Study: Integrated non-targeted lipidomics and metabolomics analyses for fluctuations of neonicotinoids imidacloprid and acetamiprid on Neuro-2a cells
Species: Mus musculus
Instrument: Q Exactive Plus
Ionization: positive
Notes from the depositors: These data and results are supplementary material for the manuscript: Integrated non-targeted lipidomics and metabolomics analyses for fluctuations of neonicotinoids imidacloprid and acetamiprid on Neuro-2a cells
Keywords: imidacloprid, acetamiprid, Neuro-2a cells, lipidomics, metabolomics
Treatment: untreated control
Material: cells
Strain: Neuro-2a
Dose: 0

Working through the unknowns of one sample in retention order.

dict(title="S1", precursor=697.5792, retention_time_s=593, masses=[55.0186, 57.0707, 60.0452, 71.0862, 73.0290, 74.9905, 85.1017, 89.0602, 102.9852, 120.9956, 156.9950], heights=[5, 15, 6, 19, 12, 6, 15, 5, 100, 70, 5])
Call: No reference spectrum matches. Formula: undetermined. Low-mass fragments fit 85.1017 C6H13+, 73.0290 C3H5O2+, 71.0862 C5H11+, 60.0452 C2H6NO+.

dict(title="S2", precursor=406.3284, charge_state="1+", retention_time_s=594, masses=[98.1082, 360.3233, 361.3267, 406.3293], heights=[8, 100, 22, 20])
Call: The ion is C23H45NNaO3+. This ion alone may not settle the call.

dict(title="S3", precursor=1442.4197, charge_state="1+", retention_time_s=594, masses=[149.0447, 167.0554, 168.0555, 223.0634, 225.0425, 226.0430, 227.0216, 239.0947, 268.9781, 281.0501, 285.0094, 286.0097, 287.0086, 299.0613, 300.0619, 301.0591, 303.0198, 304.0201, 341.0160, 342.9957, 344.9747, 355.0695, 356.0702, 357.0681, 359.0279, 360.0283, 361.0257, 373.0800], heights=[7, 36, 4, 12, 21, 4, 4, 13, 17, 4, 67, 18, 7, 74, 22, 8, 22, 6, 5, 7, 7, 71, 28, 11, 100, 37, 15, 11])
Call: Likely siloxane background ion. Estimated probability 0.95.

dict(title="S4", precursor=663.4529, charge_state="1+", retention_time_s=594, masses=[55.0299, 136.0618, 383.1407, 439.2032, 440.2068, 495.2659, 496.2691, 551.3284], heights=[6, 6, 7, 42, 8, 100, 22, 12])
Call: [M+H]+ of C42H63O4P, probably Tris(2,4-di-tert-butylphenyl)phosphate, CC(C)(C)c1ccc(OP(=O)(Oc2ccc(C(C)(C)C)cc2C(C)(C)C)Oc2ccc(C(C)(C)C)cc2C(C)(C)C)c(C(C)(C)C)c1. Class: Organic phosphoric acids and derivatives. Estimated probability 0.81.
Candidates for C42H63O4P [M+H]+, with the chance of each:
  81% Tris(2,4-di-tert-butylphenyl)phosphate, CC(C)(C)c1ccc(OP(=O)(Oc2ccc(C(C)(C)C)cc2C(C)(C)C)Oc2ccc(C(C)(C)C)cc2C(C)(C)C)c(C(C)(C)C)c1
  19% not listed
Peak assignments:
  m/z 383.1407 C22H24O4P+
  m/z 439.2032 C26H32O4P+
  m/z 495.2659 C30H40O4P+
  m/z 551.3284 C34H48O4P+

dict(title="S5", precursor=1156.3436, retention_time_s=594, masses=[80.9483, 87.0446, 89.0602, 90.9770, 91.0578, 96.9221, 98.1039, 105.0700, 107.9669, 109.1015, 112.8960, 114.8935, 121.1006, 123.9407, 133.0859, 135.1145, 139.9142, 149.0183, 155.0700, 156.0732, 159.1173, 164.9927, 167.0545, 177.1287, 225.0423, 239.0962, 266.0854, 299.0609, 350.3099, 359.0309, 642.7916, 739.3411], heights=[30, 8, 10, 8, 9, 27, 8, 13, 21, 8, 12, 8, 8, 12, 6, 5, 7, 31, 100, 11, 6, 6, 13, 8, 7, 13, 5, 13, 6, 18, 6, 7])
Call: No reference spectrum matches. Formula: undetermined. Low-mass fragments fit 159.1173 C12H15+, 109.1015 C8H13+, 105.0700 C8H9+, 89.0602 C4H9O2+, 87.0446 C4H7O2+.

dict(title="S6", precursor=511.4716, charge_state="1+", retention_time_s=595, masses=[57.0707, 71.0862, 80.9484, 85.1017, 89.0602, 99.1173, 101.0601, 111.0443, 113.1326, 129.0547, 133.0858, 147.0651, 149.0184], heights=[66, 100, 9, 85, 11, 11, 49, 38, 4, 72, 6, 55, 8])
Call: The ion is C32H63O4+. Class: Fatty Acyls. This scan alone may not settle the call. Estimated probability 0.94.
Peak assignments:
  m/z 57.0707 C4H9+
  m/z 71.0862 C5H11+
  m/z 85.1017 C6H13+
  m/z 99.1173 C7H15+
  m/z 101.0601 C5H9O2+
  m/z 111.0443 C6H7O2+
  m/z 113.1326 C8H17+
  m/z 129.0547 C6H9O3+
  m/z 147.0651 C6H11O4+

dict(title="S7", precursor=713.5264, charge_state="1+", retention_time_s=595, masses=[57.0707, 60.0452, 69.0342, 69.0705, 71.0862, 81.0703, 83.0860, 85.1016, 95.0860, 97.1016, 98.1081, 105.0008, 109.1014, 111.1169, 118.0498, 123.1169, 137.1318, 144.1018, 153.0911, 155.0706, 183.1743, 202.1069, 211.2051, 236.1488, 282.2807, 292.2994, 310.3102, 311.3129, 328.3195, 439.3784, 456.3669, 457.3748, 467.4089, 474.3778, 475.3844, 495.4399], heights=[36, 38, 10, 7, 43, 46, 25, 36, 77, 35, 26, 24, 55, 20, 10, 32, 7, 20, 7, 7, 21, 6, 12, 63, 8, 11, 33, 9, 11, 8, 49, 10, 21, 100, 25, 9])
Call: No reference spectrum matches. Formula: undetermined. Low-mass fragments fit 155.0706 C8H11O3+, 118.0498 C4H8NO3+, 111.1169 C8H15+, 109.1014 C8H13+, 97.1016 C7H13+, 95.0860 C7H11+, 85.1016 C6H13+, 83.0860 C6H11+, 81.0703 C6H9+, 71.0862 C5H11+, 69.0705 C5H9+, 69.0342 C4H5O+.

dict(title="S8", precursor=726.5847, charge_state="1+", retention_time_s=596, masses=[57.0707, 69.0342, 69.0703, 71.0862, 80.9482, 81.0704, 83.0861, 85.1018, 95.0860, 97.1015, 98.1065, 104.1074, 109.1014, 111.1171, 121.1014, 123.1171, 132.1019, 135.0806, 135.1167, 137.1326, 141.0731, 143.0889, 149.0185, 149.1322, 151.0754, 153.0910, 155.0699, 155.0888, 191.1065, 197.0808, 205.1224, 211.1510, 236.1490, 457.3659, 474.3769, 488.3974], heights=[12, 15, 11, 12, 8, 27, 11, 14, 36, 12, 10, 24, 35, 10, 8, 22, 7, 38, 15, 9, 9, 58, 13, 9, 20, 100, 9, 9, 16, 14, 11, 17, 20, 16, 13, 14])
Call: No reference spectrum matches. Formula: undetermined. Low-mass fragments fit 137.1326 C10H17+, 135.1167 C10H15+, 135.0806 C9H11O+, 111.1171 C8H15+, 109.1014 C8H13+, 104.1074 C5H14NO+, 97.1015 C7H13+, 95.0860 C7H11+, 85.1018 C6H13+, 83.0861 C6H11+, 81.0704 C6H9+, 71.0862 C5H11+, 69.0703 C5H9+, 69.0342 C4H5O+.

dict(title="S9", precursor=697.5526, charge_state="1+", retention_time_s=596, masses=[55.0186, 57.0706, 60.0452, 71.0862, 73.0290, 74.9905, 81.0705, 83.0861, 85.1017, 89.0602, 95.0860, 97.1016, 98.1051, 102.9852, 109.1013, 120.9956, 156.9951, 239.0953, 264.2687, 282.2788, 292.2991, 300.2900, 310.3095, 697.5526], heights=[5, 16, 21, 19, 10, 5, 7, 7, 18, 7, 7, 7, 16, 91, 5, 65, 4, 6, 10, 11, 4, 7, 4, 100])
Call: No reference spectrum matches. Formula: undetermined. Low-mass fragments fit 109.1013 C8H13+, 97.1016 C7H13+, 95.0860 C7H11+, 89.0602 C4H9O2+, 85.1017 C6H13+, 83.0861 C6H11+, 81.0705 C6H9+, 73.0290 C3H5O2+, 71.0862 C5H11+, 60.0452 C2H6NO+, 57.0706 C4H9+, 55.0186 C3H3O+.

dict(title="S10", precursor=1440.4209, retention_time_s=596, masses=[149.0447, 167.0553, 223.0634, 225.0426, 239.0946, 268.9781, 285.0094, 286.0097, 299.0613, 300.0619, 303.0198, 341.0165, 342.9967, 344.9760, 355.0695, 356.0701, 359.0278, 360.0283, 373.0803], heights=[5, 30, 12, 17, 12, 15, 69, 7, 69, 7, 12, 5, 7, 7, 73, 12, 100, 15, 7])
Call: Likely siloxane background ion. Estimated probability 0.95.

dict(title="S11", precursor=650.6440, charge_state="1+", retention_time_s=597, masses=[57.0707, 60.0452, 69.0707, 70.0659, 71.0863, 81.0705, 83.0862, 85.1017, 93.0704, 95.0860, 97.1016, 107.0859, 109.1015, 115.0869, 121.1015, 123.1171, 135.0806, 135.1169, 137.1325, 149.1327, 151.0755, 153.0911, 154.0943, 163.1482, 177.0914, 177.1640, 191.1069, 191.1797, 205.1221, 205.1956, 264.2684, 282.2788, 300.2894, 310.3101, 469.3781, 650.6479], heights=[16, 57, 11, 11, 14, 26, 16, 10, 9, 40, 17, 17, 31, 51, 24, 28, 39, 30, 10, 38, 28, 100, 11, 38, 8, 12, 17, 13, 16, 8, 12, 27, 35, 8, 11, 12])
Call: Tentatively the lipid Cer 42:1;O2 (C42H83NO3, [M+H]+). This scan alone may not settle the call. Estimated probability 0.63.
Peak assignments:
  m/z 57.0707 C4H9+
  m/z 60.0452 C2H6NO+
  m/z 69.0707 C5H9+
  m/z 70.0659 C4H8N+
  m/z 71.0863 C5H11+
  m/z 81.0705 C6H9+
  m/z 83.0862 C6H11+
  m/z 85.1017 C6H13+
  m/z 93.0704 C7H9+
  m/z 95.0860 C7H11+
  m/z 97.1016 C7H13+
  m/z 107.0859 C8H11+
  m/z 109.1015 C8H13+
  m/z 135.0806 C9H11O+
  m/z 135.1169 C10H15+
  m/z 137.1325 C10H17+
  m/z 149.1327 C11H17+
  m/z 151.0755 C9H11O2+
  m/z 153.0911 C9H13O2+
  m/z 163.1482 C12H19+
  m/z 177.1640 C13H21+
  m/z 191.1797 C14H23+
  m/z 205.1956 C15H25+
  m/z 264.2684 C18H34N+
  m/z 300.2894 C18H38NO2+
  m/z 650.6479 precursor

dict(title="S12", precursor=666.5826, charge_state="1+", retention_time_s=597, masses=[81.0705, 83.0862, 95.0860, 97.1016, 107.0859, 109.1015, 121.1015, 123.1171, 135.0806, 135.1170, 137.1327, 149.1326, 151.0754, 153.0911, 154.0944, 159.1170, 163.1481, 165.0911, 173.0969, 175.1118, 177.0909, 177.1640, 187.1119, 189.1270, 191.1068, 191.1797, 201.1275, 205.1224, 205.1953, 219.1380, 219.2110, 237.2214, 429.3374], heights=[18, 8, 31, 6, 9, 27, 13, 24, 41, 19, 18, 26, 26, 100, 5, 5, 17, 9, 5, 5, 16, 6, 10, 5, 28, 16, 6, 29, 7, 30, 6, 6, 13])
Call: Ion formula probably C44H76NO3+. Estimated probability 0.65.
Candidates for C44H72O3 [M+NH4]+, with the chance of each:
  14% CCCCCCCCCCCCCCCC(=O)Oc1cc2c(c(C)c1C)OC(C)(CCC=C(C)CCC=C(C)CCC=C(C)C)CC2 (in silico)
  86% not listed
Peak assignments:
  m/z 81.0705 C6H9+
  m/z 83.0862 C6H11+
  m/z 95.0860 C7H11+
  m/z 97.1016 C7H13+
  m/z 107.0859 C8H11+
  m/z 109.1015 C8H13+
  m/z 135.0806 C9H11O+
  m/z 135.1170 C10H15+
  m/z 137.1327 C10H17+
  m/z 149.1326 C11H17+
  m/z 151.0754 C9H11O2+
  m/z 153.0911 C9H13O2+
  m/z 159.1170 C12H15+
  m/z 163.1481 C12H19+
  m/z 165.0911 C10H13O2+
  m/z 173.0969 C12H13O+
  m/z 175.1118 C12H15O+
  m/z 177.0909 C11H13O2+
  m/z 177.1640 C13H21+
  m/z 187.1119 C13H15O+
  m/z 191.1068 C12H15O2+
  m/z 191.1797 C14H23+
  m/z 201.1275 C14H17O+
  m/z 205.1224 C13H17O2+
  m/z 205.1953 C15H25+
  m/z 219.1380 C14H19O2+
  m/z 219.2110 C16H27+
  m/z 237.2214 C16H29O+
  m/z 429.3374 C28H45O3+

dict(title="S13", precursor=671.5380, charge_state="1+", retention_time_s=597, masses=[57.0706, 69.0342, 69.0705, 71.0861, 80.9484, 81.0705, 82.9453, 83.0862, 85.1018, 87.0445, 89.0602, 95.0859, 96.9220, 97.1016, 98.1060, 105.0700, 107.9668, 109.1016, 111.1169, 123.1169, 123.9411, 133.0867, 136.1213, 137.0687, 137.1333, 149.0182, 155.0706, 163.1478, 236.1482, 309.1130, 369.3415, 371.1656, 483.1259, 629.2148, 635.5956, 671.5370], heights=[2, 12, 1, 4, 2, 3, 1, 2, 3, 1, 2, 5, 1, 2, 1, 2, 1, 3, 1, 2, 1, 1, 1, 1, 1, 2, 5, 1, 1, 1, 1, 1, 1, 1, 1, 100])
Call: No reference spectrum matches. Tentative formulas, best first: C46H71O3+ (82% of fragment height). Low-mass fragments fit 155.0706 C8H11O3+, 137.1333 C10H17+, 111.1169 C8H15+, 109.1016 C8H13+, 105.0700 C8H9+, 97.1016 C7H13+, 95.0859 C7H11+, 89.0602 C4H9O2+, 87.0445 C4H7O2+, 85.1018 C6H13+, 83.0862 C6H11+, 81.0705 C6H9+, 71.0861 C5H11+, 69.0705 C5H9+, 69.0342 C4H5O+, 57.0706 C4H9+.

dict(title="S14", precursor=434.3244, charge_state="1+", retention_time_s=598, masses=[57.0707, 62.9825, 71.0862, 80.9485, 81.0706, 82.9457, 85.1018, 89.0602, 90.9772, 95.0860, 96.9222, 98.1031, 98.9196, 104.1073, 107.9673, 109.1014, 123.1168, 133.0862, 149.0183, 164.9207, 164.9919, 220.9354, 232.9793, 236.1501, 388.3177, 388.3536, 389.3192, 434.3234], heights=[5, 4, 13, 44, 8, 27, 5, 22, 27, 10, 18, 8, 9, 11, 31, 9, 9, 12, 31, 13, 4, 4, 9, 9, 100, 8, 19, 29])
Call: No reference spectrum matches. Formula: undetermined. Low-mass fragments fit 133.0862 C6H13O3+, 109.1014 C8H13+, 104.1073 C5H14NO+, 95.0860 C7H11+, 89.0602 C4H9O2+, 85.1018 C6H13+, 81.0706 C6H9+, 71.0862 C5H11+.

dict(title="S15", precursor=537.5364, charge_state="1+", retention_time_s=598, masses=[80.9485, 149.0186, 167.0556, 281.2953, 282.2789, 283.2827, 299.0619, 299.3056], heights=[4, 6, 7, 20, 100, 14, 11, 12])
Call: [M+H]+ of C34H68N2O2; a weak lead is N-[2-(hexadecanoylamino)ethyl]hexadecanamide, CCCCCCCCCCCCCCCC(=O)NCCNC(=O)CCCCCCCCCCCCCCC or something close to it. Estimated probability 0.64.
Candidates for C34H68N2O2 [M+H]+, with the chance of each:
  64% N-[2-(hexadecanoylamino)ethyl]hexadecanamide, CCCCCCCCCCCCCCCC(=O)NCCNC(=O)CCCCCCCCCCCCCCC
  36% not listed
Peak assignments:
  m/z 281.2953 C18H37N2+
  m/z 282.2789 C18H36NO+
  m/z 299.3056 C18H39N2O+

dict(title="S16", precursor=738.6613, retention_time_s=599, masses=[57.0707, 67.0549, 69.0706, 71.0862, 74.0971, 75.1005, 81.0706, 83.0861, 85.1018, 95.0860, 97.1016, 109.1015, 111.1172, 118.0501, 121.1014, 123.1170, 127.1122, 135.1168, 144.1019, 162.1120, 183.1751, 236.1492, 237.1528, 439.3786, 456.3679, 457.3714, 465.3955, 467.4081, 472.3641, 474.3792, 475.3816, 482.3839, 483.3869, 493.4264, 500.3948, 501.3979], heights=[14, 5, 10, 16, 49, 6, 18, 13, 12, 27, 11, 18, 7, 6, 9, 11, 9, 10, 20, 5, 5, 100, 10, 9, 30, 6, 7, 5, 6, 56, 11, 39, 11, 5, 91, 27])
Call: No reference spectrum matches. Tentative formulas, best first: C45H88NO6+ (79% of fragment height). Under C45H88NO6+: peaks explained: 500.3948 C28H54NO6+, 493.4264 C31H57O4+, 482.3839 C28H52NO5+, 474.3792 C26H52NO6+, 472.3641 C26H50NO6+, 465.3955 C29H53O4+, 439.3786 C27H51O4+, 236.1492 C10H22NO5+, 183.1751 C12H23O+, 162.1120 C7H16NO3+, 135.1168 C10H15+, 127.1122 C8H15O+, 111.1172 C8H15+, 109.1015 C8H13+, 97.1016 C7H13+, 95.0860 C7H11+, 85.1018 C6H13+, 83.0861 C6H11+, 81.0706 C6H9+, 71.0862 C5H11+, 69.0706 C5H9+, 67.0549 C5H7+, 57.0707 C4H9+.
